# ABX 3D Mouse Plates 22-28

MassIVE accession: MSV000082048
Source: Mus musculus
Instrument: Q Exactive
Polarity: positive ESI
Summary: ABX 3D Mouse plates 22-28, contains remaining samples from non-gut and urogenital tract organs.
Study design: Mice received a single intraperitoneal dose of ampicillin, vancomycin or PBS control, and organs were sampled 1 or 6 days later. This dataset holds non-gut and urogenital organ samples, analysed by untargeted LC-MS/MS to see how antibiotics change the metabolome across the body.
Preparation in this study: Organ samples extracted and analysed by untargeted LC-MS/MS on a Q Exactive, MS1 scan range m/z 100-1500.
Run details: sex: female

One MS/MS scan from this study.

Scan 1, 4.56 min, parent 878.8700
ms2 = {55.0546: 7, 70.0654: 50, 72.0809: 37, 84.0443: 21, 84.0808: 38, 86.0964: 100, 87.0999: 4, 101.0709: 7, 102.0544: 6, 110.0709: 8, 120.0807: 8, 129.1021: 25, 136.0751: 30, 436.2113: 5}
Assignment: Fragments with one fitting formula: 129.1021 C6H13N2O+, 120.0807 C8H10N+, 110.0709 C5H8N3+, 102.0544 C4H8NO2+, 101.0709 C4H9N2O+, 86.0964 C5H12N+, 84.0808 C5H10N+, 84.0443 C4H6NO+, 72.0809 C4H10N+, 70.0654 C4H8N+, 55.0546 C4H7+. Formula: undetermined. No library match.
